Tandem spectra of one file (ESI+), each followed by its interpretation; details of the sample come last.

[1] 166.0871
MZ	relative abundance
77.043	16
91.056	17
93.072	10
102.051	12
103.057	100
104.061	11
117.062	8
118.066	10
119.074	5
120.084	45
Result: Ion formula probably C9H12NO2+. Much of the strong signal is not assigned to this ion. It comes off at 0.3 min.

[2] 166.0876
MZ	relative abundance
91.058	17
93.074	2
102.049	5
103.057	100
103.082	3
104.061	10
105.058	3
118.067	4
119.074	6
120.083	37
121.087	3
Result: Ion formula probably C9H12NO2+. Much of the strong signal is not assigned to this ion. It comes off at 0.4 min.

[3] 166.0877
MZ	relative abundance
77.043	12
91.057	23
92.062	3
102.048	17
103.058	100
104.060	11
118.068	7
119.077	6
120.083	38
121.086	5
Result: Ion formula probably C9H12NO2+. Much of the strong signal is not assigned to this ion. It comes off at 0.5 min.

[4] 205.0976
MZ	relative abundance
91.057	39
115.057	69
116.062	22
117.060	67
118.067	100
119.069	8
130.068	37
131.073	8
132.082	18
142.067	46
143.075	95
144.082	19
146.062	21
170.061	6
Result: Ion formula probably C11H13N2O2+. A better scan would help confirm this. Much of the strong signal is not assigned to this ion. It comes off at 0.6 min.

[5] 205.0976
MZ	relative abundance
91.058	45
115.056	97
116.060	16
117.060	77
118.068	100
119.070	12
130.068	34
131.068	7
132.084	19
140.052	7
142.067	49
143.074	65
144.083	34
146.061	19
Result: Ion formula probably C11H13N2O2+. A better scan would help confirm this. Much of the strong signal is not assigned to this ion. It comes off at 0.7 min.

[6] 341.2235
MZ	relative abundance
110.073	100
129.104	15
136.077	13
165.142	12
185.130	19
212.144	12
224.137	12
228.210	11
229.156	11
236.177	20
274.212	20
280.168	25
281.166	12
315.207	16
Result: Unknown. It comes off at 2.7 min.

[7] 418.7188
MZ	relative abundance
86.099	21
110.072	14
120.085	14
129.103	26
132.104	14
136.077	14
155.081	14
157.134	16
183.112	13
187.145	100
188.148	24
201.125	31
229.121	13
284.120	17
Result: By mass alone: 157.134 C8H17N2O+, 129.103 C6H13N2O+. It comes off at 3.2 min.

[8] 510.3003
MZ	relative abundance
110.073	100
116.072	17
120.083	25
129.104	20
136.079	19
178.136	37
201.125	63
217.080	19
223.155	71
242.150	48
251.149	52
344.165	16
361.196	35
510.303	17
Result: C23H40N7O6+; most likely C23H39N7O6 as [M+H]+. No structure assigned. It comes off at 3.2 min.
Fragment ions: m/z 178.136 C12H18O+•; m/z 201.125 C12H15N3+•; m/z 242.150 C11H20N3O3+; m/z 361.196 C14H27N5O6+•; m/z 510.303 precursor

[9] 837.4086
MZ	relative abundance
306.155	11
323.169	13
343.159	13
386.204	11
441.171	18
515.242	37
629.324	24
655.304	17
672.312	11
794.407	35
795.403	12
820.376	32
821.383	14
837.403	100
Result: Precursor loses C2H2O to 795.403, HNCO to 794.407. It comes off at 3.3 min.

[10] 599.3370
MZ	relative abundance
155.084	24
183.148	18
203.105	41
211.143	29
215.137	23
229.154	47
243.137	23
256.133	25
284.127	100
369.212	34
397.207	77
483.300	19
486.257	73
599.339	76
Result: C27H47N6O9+; most likely C27H46N6O9 as [M+H]+. No structure assigned. A better scan would help confirm this. It comes off at 3.3 min.
Fragment ions: m/z 203.105 C9H11N6+; m/z 211.143 C11H19N2O2+; m/z 229.154 C11H21N2O3+; m/z 256.133 C16H18NO2+; m/z 397.207 C18H29N4O6+; m/z 483.300 C20H43N4O9+; m/z 599.339 precursor

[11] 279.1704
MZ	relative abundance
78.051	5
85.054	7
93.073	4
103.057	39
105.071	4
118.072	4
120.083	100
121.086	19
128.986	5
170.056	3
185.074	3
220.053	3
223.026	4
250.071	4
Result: Composition C15H23N2O3+; not identified further. A better scan would help confirm this. Much of the strong signal is not assigned to this ion. It comes off at 3.4 min.

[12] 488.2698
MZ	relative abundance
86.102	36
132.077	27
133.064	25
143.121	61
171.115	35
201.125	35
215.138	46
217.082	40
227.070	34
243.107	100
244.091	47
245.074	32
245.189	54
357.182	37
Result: C21H38N5O8+; most likely C21H37N5O8 as [M+H]+. No structure assigned. A better scan would help confirm this. It comes off at 3.4 min.
Fragment ions: m/z 132.077 C4H10N3O2+; m/z 133.064 C9H9O+; m/z 201.125 C12H15N3+•; m/z 217.082 C8H13N2O5+; m/z 227.070 C14H11O3+; m/z 245.074 C4H13N4O8+; m/z 357.182 C20H25N2O4+

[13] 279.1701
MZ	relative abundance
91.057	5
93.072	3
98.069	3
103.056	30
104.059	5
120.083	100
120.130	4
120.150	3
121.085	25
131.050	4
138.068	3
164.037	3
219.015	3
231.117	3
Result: Composition C15H23N2O3+; not identified further. A better scan would help confirm this. Much of the strong signal is not assigned to this ion. It comes off at 3.4 min.

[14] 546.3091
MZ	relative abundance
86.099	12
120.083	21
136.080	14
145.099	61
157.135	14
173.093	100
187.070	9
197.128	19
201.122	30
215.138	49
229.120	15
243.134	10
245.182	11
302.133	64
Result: Ion formula probably C24H44N5O9+. It comes off at 3.4 min.
Fragment ions: m/z 173.093 C7H13N2O3+; m/z 197.128 C10H17N2O2+; m/z 215.138 C10H19N2O3+; m/z 229.120 C10H17N2O4+; m/z 243.134 C11H19N2O4+; m/z 302.133 C12H20N3O6+

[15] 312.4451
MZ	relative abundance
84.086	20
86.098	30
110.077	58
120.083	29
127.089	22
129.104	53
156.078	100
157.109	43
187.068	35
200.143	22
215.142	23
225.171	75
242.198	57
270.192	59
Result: No confident match or formula. It comes off at 3.4 min.

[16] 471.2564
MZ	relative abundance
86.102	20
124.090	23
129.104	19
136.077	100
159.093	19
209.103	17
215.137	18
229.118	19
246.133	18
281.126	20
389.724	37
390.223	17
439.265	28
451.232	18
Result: Ion formula probably C20H35N6O7+. The call may need more than this one scan. It comes off at 3.5 min.

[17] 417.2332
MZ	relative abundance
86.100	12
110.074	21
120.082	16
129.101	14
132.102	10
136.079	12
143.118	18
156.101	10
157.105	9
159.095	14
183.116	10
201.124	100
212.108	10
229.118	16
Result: By mass alone: 132.102 C6H14NO2+, 120.082 C8H10N+. Often a marker: 120.082 (phenylalanine immonium); isomers are possible. It comes off at 3.5 min.

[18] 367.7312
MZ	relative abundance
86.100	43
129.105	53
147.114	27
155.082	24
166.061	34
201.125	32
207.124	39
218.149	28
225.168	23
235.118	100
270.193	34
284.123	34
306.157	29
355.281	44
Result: Unknown. It comes off at 3.6 min.

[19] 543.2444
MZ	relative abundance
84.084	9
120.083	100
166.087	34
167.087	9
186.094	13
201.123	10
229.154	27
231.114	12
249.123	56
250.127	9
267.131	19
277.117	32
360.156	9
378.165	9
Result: C27H35N4O8+; most likely C27H34N4O8 as [M+H]+. No structure assigned. It comes off at 3.6 min.
Fragment ions: m/z 166.087 C9H12NO2+; m/z 201.123 C9H17N2O3+; m/z 229.154 C11H21N2O3+; m/z 231.114 C13H15N2O2+; m/z 249.123 C13H17N2O3+; m/z 277.117 C14H17N2O4+; m/z 360.156 C18H22N3O5+; m/z 378.165 C18H24N3O6+
Possible structures for C27H34N4O8 [M+H]+ (probability): CC(O)C(NC(=O)C(CCC(=O)O)NC(=O)C(N)Cc1ccccc1)C(=O)NC(Cc1ccccc1)C(=O)O (in silico): 0.16; other: 0.84

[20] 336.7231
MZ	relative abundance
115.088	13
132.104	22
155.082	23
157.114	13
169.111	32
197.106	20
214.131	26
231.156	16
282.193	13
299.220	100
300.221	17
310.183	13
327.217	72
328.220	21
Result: No confident match or formula. It comes off at 3.8 min.

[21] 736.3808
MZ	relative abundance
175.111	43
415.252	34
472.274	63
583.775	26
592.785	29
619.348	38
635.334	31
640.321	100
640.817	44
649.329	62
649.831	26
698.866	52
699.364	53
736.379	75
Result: Ranked ion formulas (unconfirmed): C45H54NO8+ (score 0.09, explains 57%). It comes off at 3.9 min.

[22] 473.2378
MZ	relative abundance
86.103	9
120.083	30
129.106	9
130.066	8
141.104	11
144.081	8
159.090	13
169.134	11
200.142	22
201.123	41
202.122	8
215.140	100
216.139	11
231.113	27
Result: C24H33N4O6+; most likely C24H32N4O6 as [M+H]+. No structure assigned. It comes off at 3.9 min.
Fragment ions: m/z 144.081 C10H10N+; m/z 169.134 C9H17N2O+; m/z 201.123 C9H17N2O3+; m/z 202.122 C13H16NO+; m/z 215.140 C10H19N2O3+; m/z 216.139 C14H18NO+; m/z 231.113 C13H15N2O2+
Possible structures (probability): CC(C)C(NC(=O)C1CCCN1C(=O)C(Cc1ccccc1)NC(=O)C1CCC(=O)N1)C(=O)O as [M+H]+ (in silico): 0.17; CC(C)C(NC(=O)C1CCCN1C(=O)C(Cc1ccccc1)NC(=O)C(N)CCC(=O)O)C(=O)O as [M+H-H2O]+ (in silico): 0.03; other: 0.80

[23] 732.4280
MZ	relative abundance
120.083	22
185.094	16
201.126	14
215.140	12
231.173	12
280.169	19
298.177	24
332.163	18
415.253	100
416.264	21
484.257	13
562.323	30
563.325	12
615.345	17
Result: C36H58N7O9+; most likely C36H57N7O9 as [M+H]+. No structure assigned. A better scan would help confirm this. It comes off at 4.1 min.
Fragment ions: m/z 185.094 C11H11N3+•; m/z 201.126 C12H15N3+•; m/z 215.140 C10H19N2O3+; m/z 231.173 C14H21N3+•; m/z 280.169 C19H22NO+; m/z 615.345 C35H45N5O5+•

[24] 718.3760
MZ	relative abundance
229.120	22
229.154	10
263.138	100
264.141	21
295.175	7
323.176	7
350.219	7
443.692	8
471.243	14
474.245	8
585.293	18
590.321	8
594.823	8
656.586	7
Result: C34H52N7O10+; most likely C34H51N7O10 as [M+H]+. No structure assigned. A better scan would help confirm this. It comes off at 4.1 min.
Fragment ions: m/z 229.154 C11H21N2O3+; m/z 263.138 C14H19N2O3+; m/z 323.176 C20H23N2O2+; m/z 585.293 C30H41N4O8+

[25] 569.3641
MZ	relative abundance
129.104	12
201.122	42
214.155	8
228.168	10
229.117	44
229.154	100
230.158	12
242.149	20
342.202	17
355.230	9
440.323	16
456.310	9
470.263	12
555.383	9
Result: Ion formula probably C27H49N6O7+. A better scan would help confirm this. It comes off at 4.6 min.
Fragment ions: m/z 214.155 C10H20N3O2+; m/z 229.117 C10H17N2O4+; m/z 229.154 C11H21N2O3+; m/z 342.202 C16H28N3O5+; m/z 355.230 C12H31N6O6+; m/z 440.323 C22H42N5O4+

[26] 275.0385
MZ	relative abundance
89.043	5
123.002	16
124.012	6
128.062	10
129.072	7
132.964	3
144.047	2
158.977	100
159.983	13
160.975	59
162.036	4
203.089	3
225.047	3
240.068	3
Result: Ion formula probably C16H13Cl2+. A better scan would help confirm this. It comes off at 4.8 min.
Fragment ions: m/z 158.977 C7H5Cl2+

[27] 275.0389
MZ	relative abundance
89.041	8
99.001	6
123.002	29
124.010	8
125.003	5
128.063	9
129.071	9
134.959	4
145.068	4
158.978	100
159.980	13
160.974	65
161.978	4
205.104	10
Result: Ion formula probably C16H13Cl2+. A better scan would help confirm this. Much of the strong signal is not assigned to this ion. It comes off at 4.8 min.

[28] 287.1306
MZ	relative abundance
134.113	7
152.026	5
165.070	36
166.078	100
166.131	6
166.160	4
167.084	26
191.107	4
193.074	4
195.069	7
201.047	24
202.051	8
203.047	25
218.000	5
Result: [M+H]+ of C17H19ClN2, probably 1-[(4-Chlorophenyl)phenylmethyl]piperazine, Clc1ccc(C(c2ccccc2)N2CCNCC2)cc1. Class: Benzene and substituted derivatives. It comes off at 4.9 min.
Fragment ions: m/z 152.026 C8H7ClN+; m/z 165.070 C13H9+; m/z 166.078 C13H10+•; m/z 195.069 C10H12ClN2+ (C7H8 lost); m/z 201.047 C13H10Cl+ (*C(c1ccccc1)c1ccc(Cl)cc1)
Possible structures for C17H19ClN2 [M+H]+ (probability): 1-[(4-Chlorophenyl)phenylmethyl]piperazine, Clc1ccc(C(c2ccccc2)N2CCNCC2)cc1: 0.85; other: 0.15

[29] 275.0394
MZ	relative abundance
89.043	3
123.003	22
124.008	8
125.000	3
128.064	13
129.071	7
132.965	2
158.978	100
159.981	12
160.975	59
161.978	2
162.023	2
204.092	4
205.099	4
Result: Ion formula probably C16H13Cl2+. A better scan would help confirm this. Much of the strong signal is not assigned to this ion. It comes off at 4.9 min.

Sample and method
Source: Homo sapiens
Instrument: maXis
Extract: ethyl acetate and methanol
Material: sputum
Method: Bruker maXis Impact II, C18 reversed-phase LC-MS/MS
Clinical group: cystic fibrosis
Data set: Longitudinal CF Sputum Samples
